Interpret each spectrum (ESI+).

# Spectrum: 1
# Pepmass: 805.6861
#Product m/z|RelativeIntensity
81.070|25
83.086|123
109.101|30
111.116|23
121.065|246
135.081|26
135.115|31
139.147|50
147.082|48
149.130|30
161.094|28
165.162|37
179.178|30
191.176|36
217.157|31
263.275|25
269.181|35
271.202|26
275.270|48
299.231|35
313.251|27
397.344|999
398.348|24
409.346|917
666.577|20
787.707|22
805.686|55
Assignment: Fragments with one fitting formula: 139.147 C10H19+, 83.086 C6H11+. No formula scored well. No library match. Observed at 10.2 min.

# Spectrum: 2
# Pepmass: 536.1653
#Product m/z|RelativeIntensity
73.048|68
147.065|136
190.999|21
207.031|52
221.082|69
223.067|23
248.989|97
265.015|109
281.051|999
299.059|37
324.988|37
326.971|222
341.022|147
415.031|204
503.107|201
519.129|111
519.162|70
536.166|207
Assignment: Reads as siloxane background ion. Observed at 10.3 min.

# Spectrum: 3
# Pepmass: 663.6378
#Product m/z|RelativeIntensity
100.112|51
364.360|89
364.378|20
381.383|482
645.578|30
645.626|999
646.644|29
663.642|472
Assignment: Likely formula C42H82N2O3 ([M+H]+, ion C42H83N2O3+). Class: Fatty Acyls. Observed at 10.1 min.
Annotated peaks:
100.112 C6H14N+
364.360 C24H46NO+
381.383 C24H49N2O+
645.626 C42H81N2O2+ loss of H2O
663.642 C42H83N2O3+ precursor
Structure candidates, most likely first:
CCCCCCC(O)CCCCCCCCCCC(=O)NCCCCCCNC(=O)CCCCCCCCCCC(O)CCCCCC as [M+H-H2O]+ (0.06)
CCCCCCCCC=CCCCCCCCC(=O)NCCCCCCNC(=O)CCCCCCCCCCC(O)CCCCCC as [M+H]+ (in silico) (0.06)
not listed (0.88)

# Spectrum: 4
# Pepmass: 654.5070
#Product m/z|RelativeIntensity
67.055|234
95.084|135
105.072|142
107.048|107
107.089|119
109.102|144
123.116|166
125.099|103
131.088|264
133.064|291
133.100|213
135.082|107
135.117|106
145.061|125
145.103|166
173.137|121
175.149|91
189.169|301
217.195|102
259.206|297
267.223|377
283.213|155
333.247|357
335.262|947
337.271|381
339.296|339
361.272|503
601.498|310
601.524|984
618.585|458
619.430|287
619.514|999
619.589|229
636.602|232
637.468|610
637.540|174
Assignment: Tentative composition C41H68NO5+. Observed at 10.3 min.

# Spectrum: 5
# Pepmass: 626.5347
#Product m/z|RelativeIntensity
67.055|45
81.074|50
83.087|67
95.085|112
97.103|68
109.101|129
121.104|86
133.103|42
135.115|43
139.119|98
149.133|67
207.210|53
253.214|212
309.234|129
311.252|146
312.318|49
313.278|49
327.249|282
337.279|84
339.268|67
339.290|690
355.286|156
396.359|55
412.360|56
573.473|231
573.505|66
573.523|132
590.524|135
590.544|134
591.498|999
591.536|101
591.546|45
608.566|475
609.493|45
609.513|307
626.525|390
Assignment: Tentative composition C37H72NO6+. Observed at 10.3 min.
Annotated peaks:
67.055 C5H7+
83.087 C6H11+
95.085 C7H11+
109.101 C8H13+
149.133 C11H17+
207.210 C15H27+
339.268 C24H35O+
339.290 C21H39O3+
355.286 C21H39O4+
573.505 C34H69O6+ loss of C3H3N
591.498 C37H67O5+ loss of H2O + NH3
609.513 C37H69O6+ loss of NH3

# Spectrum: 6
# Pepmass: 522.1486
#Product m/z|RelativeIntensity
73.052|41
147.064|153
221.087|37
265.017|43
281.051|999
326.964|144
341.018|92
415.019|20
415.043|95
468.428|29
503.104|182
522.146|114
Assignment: Reads as siloxane background ion. Observed at 10.3 min.

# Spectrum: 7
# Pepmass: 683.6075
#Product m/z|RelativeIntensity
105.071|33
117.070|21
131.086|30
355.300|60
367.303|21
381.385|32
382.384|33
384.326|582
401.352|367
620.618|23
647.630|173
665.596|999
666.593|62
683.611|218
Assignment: Neutral losses: H2O to 665.596, HCl to 647.630. No formula scored well. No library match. Observed at 10.1 min.

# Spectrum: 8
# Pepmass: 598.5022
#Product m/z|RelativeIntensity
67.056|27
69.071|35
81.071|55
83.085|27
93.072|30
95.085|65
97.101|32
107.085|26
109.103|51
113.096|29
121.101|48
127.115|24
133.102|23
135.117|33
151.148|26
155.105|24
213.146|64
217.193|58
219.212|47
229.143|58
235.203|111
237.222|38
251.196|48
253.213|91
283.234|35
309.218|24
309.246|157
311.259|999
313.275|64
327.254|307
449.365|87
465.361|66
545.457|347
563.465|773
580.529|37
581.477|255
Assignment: Tentative composition C35H68NO6+. Observed at 10.0 min.
Annotated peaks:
95.085 C7H11+
121.101 C9H13+
217.193 C16H25+
219.212 C16H27+
229.143 C12H21O4+
311.259 C19H35O3+
313.275 C19H37O3+
327.254 C19H35O4+
545.457 C35H61O4+ loss of 2 H2O + NH3
563.465 C35H63O5+ loss of H2O + NH3
581.477 C35H65O6+ loss of NH3

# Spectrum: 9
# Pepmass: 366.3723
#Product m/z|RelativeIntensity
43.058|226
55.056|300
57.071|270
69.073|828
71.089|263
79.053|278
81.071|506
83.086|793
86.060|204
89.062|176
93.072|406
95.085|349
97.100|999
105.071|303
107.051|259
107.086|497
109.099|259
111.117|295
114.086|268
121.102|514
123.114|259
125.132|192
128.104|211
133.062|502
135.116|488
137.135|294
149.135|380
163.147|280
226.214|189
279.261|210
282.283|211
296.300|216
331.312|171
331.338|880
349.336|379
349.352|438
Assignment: Fragments with one fitting formula: 125.132 C9H17+, 121.102 C9H13+, 111.117 C8H15+, 107.086 C8H11+, 97.100 C7H13+, 86.060 C4H8NO+, 83.086 C6H11+, 57.071 C4H9+. No formula scored well. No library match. Observed at 10.2 min.

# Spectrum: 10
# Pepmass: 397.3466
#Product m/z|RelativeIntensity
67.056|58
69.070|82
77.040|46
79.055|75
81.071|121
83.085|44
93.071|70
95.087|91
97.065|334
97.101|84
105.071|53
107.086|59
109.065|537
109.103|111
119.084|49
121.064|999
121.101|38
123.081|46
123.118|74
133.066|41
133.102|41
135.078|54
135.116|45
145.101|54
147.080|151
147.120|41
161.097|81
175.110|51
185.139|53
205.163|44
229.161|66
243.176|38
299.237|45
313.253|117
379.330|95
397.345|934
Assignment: Tentative composition C28H45O+. A better scan would help confirm this. Observed at 10.1 min.
Annotated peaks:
67.056 C5H7+
69.070 C5H9+
79.055 C6H7+
81.071 C6H9+
83.085 C6H11+
93.071 C7H9+
97.065 C6H9O+
97.101 C7H13+
105.071 C8H9+
107.086 C8H11+
109.065 C7H9O+
109.103 C8H13+
119.084 C9H11+
121.064 C8H9O+
123.081 C8H11O+
123.118 C9H15+
133.066 C9H9O+
133.102 C10H13+
135.116 C10H15+
145.101 C11H13+
147.080 C10H11O+
161.097 C11H13O+
175.110 C12H15O+
229.161 C16H21O+ loss of C12H24
299.237 C21H31O+ loss of C7H14
313.253 C22H33O+ loss of C6H12
397.345 C28H45O+ precursor

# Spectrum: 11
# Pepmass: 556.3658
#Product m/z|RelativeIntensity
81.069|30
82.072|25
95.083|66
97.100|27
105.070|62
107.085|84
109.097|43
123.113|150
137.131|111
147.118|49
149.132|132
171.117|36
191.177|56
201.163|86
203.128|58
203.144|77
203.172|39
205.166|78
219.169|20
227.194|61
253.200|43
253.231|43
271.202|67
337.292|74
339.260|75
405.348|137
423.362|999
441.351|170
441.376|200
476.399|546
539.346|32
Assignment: Tentative composition C30H54NO6S+. Observed at 10.2 min.
Annotated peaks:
105.070 C8H9+
107.085 C8H11+
137.131 C10H17+
147.118 C11H15+
149.132 C11H17+
201.163 C15H21+
203.128 C10H19O4+
203.144 C14H19O+
253.200 C16H29S+
337.292 C22H41S+
423.362 C27H51OS+ loss of C3H3NO5
441.376 C27H53O2S+ loss of C3HNO4

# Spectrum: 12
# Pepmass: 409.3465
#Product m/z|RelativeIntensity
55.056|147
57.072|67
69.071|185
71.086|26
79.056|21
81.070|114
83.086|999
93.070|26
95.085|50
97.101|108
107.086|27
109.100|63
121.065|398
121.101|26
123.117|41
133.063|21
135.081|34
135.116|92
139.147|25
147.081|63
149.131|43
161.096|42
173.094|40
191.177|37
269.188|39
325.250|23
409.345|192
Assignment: [M+H]+ of C29H44O; best candidate, uncertain: CCC(C=CC(C)C1CCC2C3CCC4=CC(=O)C=CC4(C)C3CCC12C)C(C)C. Class: Steroids and steroid derivatives. Observed at 10.2 min.
Annotated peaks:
69.071 C5H9+
81.070 C6H9+
83.086 C6H11+
95.085 C7H11+
97.101 C7H13+
109.100 C8H13+
121.065 C8H9O+
123.117 C9H15+
135.116 C10H15+
147.081 C10H11O+
149.131 C11H17+
161.096 C11H13O+
409.345 C29H45O+ precursor
Structure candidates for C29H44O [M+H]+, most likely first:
CCC(C=CC(C)C1CCC2C3CCC4=CC(=O)C=CC4(C)C3CCC12C)C(C)C (0.58)
CCC(C=CC(C)C1CCC2C3CC(=O)C4=CC=CCC4(C)C3CCC12C)C(C)C (0.06)
CCC(C=CC(C)C1CCC2C3CCC4=CC=CC(=O)C4(C)C3CCC12C)C(C)C (0.05)
not listed (0.31)

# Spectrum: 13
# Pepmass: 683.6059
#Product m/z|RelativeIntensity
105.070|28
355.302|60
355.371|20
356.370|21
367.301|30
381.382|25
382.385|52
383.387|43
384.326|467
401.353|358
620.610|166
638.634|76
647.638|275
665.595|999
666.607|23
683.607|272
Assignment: Neutral losses: H2O to 665.595. Tentative formulas, best first: C44H79N2O3+ (75% of fragment height). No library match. Observed at 10.1 min.

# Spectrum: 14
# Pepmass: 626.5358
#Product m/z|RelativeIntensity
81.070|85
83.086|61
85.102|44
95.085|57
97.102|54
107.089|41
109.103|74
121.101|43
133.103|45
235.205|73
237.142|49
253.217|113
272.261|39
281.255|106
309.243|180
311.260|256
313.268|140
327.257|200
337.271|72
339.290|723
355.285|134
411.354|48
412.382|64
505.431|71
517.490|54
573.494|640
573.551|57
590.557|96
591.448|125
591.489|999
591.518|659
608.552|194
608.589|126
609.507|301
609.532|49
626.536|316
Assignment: Tentative composition C37H72NO6+. Observed at 10.3 min.
Annotated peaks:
81.070 C6H9+
83.086 C6H11+
85.102 C6H13+
95.085 C7H11+
97.102 C7H13+
121.101 C9H13+
235.205 C16H27O+
253.217 C16H29O2+
309.243 C19H33O3+
337.271 C21H37O3+
339.290 C21H39O3+
355.285 C21H39O4+
412.382 C25H50NO3+
609.507 C37H69O6+ loss of NH3
626.536 C37H72NO6+ precursor

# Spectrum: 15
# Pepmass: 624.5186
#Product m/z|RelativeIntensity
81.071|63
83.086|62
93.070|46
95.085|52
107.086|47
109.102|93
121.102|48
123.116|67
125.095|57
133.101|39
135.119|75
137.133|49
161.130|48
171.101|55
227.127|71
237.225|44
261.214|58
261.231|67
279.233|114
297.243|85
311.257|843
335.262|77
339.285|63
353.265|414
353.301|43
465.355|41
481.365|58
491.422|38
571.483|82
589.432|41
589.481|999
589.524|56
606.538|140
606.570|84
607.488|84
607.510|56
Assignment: Tentative composition C37H70NO6+. Observed at 10.1 min.
Annotated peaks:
81.071 C6H9+
83.086 C6H11+
93.070 C7H9+
95.085 C7H11+
107.086 C8H11+
109.102 C8H13+
121.102 C9H13+
123.116 C9H15+
137.133 C10H17+
171.101 C9H15O3+
227.127 C12H19O4+
279.233 C18H31O2+
297.243 C18H33O3+
311.257 C19H35O3+
465.355 C28H49O5+ loss of C9H21NO
589.481 C37H65O5+ loss of H2O + NH3
607.488 C37H67O6+ loss of NH3

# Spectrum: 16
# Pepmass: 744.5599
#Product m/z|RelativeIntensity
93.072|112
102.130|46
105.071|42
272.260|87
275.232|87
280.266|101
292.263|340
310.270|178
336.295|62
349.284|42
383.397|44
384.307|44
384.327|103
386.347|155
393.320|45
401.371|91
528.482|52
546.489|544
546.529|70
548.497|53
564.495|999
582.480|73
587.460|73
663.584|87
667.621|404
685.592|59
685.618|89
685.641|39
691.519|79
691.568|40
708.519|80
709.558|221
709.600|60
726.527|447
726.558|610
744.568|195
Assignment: Likely formula C41H77NO10 ([M+H]+, ion C41H78NO10+). Class: Sphingolipids. Observed at 10.0 min.
Annotated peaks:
105.071 C8H9+
272.260 C16H34NO2+
292.263 C19H34NO+
384.327 C26H42NO+
393.320 C21H45O6+
546.489 C35H64NO3+ loss of C6H14O7
546.529 C36H68NO2+ loss of C5H10O8
564.495 C35H66NO4+ loss of C6H12O6
691.519 C41H71O8+ loss of 2 H2O + NH3
726.558 C41H76NO9+ loss of H2O
744.568 C41H78NO10+ precursor

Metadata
Source given for the study: unidentified soil organisms
Acquired on: TripleTOF 5600
Method: positive mode, TripleTOF 5600
Material: soil
Study: Nitrogen deposition soil samples
